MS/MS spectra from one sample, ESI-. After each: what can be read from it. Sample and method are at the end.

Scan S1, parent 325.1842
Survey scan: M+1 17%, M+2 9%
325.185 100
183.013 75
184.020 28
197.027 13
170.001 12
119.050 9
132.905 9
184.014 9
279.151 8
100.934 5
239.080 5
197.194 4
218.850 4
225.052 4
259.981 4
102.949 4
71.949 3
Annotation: C18H29O3S-; most likely C18H30O3S as [M-H]-. No structure assigned. A better scan would help confirm this. It comes off at 523 s. Energy setting: 15.
Chance of each structure for C18H30O3S [M-H]-: Dodecylbenzenesulfonic acid, CCCCCCCCCCCCc1ccc(S(=O)(=O)O)cc1, p=0.21 | 4-dodecan-3-ylbenzenesulfonic acid, CCCCCCCCCC(CC)c1ccc(S(=O)(=O)O)cc1, p=0.06 | other, p=0.73
Assigned peaks: 119.050: C8H7O- | 183.013: C8H7O3S- | 197.027: C9H9O3S- | 325.185: C18H29O3S- precursor

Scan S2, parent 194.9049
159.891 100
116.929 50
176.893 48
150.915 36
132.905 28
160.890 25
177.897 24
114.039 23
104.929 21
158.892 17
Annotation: Likely inorganic or metal-containing ion. The spectrum may be mixed. It comes off at 527 s. Energy setting: 15.

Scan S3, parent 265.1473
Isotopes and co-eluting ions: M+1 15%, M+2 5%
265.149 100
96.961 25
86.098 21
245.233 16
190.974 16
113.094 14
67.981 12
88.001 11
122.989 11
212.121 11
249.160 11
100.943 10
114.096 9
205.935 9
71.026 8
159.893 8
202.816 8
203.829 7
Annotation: Best ion formula, uncertain: C12H25O4S-. A better scan would help confirm this. It comes off at 533 s. Energy setting: 15.

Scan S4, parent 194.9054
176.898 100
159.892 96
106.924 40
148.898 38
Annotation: Likely inorganic or metal-containing ion. A better scan would help confirm this. The spectrum may be mixed. It comes off at 534 s. Energy setting: 15.

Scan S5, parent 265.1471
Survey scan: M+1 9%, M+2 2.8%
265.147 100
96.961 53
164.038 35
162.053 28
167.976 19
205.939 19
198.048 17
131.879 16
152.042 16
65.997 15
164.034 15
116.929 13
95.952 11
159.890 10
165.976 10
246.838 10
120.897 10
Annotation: Best ion formula, uncertain: C12H25O4S-. A better scan would help confirm this. Some main peaks are unassigned, so the spectrum may be mixed. It comes off at 542 s. Energy setting: 15.

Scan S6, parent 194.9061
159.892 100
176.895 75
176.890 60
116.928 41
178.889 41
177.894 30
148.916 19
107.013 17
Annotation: Likely inorganic or metal-containing ion. The spectrum may be mixed. It comes off at 542 s. Energy setting: 15.

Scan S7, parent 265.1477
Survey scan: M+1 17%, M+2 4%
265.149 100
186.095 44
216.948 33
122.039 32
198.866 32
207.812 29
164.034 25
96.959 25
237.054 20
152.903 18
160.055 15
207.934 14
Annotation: Best ion formula, uncertain: C12H25O4S-. A better scan would help confirm this. It comes off at 550 s. Energy setting: 15.

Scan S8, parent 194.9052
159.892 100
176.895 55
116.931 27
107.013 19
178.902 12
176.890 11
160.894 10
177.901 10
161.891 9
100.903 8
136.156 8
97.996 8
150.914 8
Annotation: Likely inorganic or metal-containing ion. A better scan would help confirm this. The spectrum may be mixed. It comes off at 555 s. Energy setting: 15.

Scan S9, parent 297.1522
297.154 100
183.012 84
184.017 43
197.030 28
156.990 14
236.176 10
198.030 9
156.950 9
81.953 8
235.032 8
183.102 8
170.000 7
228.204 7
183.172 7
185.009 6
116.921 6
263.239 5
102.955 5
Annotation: Best ion formula, uncertain: C16H25O3S-. The spectrum may be mixed. It comes off at 557 s. Energy setting: 15.

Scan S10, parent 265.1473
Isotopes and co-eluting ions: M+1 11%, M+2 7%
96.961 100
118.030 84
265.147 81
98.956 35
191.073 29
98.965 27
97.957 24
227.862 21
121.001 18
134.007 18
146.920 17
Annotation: Best ion formula, uncertain: C12H25O4S-. It comes off at 558 s. Energy setting: 15.

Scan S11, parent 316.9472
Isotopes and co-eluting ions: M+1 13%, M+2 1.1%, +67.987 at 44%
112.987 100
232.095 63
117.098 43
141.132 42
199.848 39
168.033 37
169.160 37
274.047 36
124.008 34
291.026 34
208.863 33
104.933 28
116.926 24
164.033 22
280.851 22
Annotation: Likely inorganic or metal-containing ion. A better scan would help confirm this. It comes off at 560 s. Energy setting: 15.

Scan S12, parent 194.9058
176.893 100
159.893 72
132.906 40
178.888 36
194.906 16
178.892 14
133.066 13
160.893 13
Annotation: Likely inorganic or metal-containing ion. It comes off at 564 s. Energy setting: 15.

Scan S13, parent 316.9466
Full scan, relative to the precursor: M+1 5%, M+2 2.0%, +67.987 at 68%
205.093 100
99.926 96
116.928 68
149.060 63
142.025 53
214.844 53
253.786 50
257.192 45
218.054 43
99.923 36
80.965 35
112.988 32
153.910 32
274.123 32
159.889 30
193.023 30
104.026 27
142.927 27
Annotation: Likely inorganic or metal-containing ion. A better scan would help confirm this. It comes off at 565 s. Energy setting: 15.

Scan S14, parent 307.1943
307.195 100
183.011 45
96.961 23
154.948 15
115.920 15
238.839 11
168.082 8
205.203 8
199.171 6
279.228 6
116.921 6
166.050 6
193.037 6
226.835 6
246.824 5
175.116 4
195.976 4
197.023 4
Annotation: Best ion formula, uncertain: C18H27O4-. A better scan would help confirm this. Some main peaks are unassigned, so the spectrum may be mixed. The spectrum may be mixed. It comes off at 566 s. Energy setting: 15.

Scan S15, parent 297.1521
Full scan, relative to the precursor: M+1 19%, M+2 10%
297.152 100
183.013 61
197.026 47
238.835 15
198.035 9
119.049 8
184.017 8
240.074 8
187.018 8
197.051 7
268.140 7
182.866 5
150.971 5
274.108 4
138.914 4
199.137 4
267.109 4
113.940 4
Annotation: C16H25O3S-; most likely C16H26O3S as [M-H]-. No structure assigned. A better scan would help confirm this. It comes off at 566 s. Energy setting: 15.
Chance of each structure for C16H26O3S [M-H]-: 4-decan-5-ylbenzenesulfonic acid, CCCCCC(CCCC)c1ccc(S(=O)(=O)O)cc1, p=0.12 | 4-decan-3-ylbenzenesulfonic acid, CCCCCCCC(CC)c1ccc(S(=O)(=O)O)cc1, p=0.04 | C10-LAS, CCCCCCC(CCC)c1ccc(S(=O)(=O)O)cc1, p=0.03 | other, p=0.81
Assigned peaks: 119.049: C8H7O- | 183.013: C8H7O3S- | 197.026: C9H9O3S- | 297.152: C16H25O3S- precursor

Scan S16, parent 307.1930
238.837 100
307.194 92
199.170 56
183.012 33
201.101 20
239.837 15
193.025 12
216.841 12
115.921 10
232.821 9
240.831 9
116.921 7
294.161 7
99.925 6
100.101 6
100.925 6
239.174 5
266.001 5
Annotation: Best ion formula, uncertain: C18H27O4-. A better scan would help confirm this. Some main peaks are unassigned, so the spectrum may be mixed. The spectrum may be mixed. It comes off at 582 s. Energy setting: 15.

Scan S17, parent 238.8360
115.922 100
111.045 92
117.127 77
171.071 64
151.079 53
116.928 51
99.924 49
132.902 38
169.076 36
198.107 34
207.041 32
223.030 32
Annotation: Likely inorganic or metal-containing ion. A better scan would help confirm this. The spectrum may be mixed. It comes off at 591 s. Energy setting: 15.

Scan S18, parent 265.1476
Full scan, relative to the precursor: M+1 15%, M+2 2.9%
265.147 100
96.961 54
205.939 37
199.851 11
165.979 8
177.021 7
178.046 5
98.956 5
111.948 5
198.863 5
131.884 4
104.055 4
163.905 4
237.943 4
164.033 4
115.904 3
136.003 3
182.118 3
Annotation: Best ion formula, uncertain: C12H25O4S-. It comes off at 604 s. Energy setting: 15.

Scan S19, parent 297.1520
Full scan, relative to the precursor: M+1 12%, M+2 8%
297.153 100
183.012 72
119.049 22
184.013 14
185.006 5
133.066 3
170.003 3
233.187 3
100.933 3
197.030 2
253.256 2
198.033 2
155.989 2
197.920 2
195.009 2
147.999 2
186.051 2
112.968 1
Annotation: C16H25O3S-; most likely C16H26O3S as [M-H]-. No structure assigned. A better scan would help confirm this. It comes off at 607 s. Energy setting: 15.
Assigned peaks: 119.049: C8H7O- | 133.066: C9H9O- | 183.012: C8H7O3S- | 297.153: C16H25O3S- precursor

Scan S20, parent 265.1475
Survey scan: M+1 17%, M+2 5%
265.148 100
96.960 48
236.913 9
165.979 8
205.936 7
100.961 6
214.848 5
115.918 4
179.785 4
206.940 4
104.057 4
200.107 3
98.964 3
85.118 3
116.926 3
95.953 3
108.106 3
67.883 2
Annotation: Best ion formula, uncertain: C12H25O4S-. It comes off at 610 s. Energy setting: 15.
Chance of each structure for C12H26O4S [M-H]-: Dodecyl sulfate, CCCCCCCCCCCCOS(=O)(=O)O, p=0.24 | 2-ethyldecyl hydrogen sulfate, CCCCCCCCC(CC)COS(=O)(=O)O, p=0.04 | 2-butyloctyl hydrogen sulfate, CCCCCCC(CCCC)COS(=O)(=O)O, p=0.04 | 7-methylundecyl hydrogen sulfate, CCCCC(C)CCCCCCOS(=O)(=O)O, p=0.03 | other, p=0.65
Assigned peaks: 96.960: HO4S- | 265.148: C12H25O4S- precursor

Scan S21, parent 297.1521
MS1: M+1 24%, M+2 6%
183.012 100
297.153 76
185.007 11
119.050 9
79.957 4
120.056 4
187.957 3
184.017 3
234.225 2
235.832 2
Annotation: C16H25O3S-; most likely C16H26O3S as [M-H]-. No structure assigned. A better scan would help confirm this. It comes off at 613 s. Energy setting: 15.
Chance of each structure for C16H26O3S [M-H]-: 4-decan-5-ylbenzenesulfonic acid, CCCCCC(CCCC)c1ccc(S(=O)(=O)O)cc1, p=0.12 | 4-decan-3-ylbenzenesulfonic acid, CCCCCCCC(CC)c1ccc(S(=O)(=O)O)cc1, p=0.04 | C10-LAS, CCCCCCC(CCC)c1ccc(S(=O)(=O)O)cc1, p=0.03 | other, p=0.81
Assigned peaks: 119.050: C8H7O- | 183.012: C8H7O3S- | 297.153: C16H25O3S- precursor

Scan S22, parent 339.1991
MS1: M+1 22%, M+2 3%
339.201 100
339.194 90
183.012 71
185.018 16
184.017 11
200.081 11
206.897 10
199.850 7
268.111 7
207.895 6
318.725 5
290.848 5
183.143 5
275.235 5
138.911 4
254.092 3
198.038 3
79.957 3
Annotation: Best ion formula, uncertain: C19H31O3S-. It comes off at 623 s. Energy setting: 15.
Chance of each structure for C19H32O3S [M-H]-: 4-tridecylbenzenesulfonic acid, CCCCCCCCCCCCCc1ccc(S(=O)(=O)O)cc1, p=0.38 | other, p=0.62
Assigned peaks: 183.012: C8H7O3S- | 339.201: C19H31O3S- precursor

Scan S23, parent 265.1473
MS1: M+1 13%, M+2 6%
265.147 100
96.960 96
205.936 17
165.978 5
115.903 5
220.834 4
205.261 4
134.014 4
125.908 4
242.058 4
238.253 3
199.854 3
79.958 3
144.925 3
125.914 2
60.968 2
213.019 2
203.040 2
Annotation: Best ion formula, uncertain: C12H25O4S-. Likely class: Organic sulfuric acids and derivatives. It comes off at 626 s. Energy setting: 15.
Assigned peaks: 96.960: HO4S- | 265.147: C12H25O4S- precursor

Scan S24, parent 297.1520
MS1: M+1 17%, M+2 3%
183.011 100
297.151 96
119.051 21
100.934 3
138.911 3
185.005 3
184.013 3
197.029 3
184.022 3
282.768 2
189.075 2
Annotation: C16H25O3S-; most likely C16H26O3S as [M-H]-. No structure assigned. A better scan would help confirm this. It comes off at 629 s. Energy setting: 15.
Chance of each structure for C16H26O3S [M-H]-: 4-decan-5-ylbenzenesulfonic acid, CCCCCC(CCCC)c1ccc(S(=O)(=O)O)cc1, p=0.12 | 4-decan-3-ylbenzenesulfonic acid, CCCCCCCC(CC)c1ccc(S(=O)(=O)O)cc1, p=0.04 | C10-LAS, CCCCCCC(CCC)c1ccc(S(=O)(=O)O)cc1, p=0.03 | other, p=0.81
Assigned peaks: 119.051: C8H7O- | 183.011: C8H7O3S- | 297.151: C16H25O3S- precursor

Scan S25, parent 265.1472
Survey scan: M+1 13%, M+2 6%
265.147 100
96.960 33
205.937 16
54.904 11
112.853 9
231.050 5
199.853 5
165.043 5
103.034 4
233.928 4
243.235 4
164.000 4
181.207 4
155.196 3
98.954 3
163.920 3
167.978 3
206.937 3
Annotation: Best ion formula, uncertain: C12H25O4S-. It comes off at 633 s. Energy setting: 15.

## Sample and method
Mass spectrometer: Waters SYNAPT G2-S
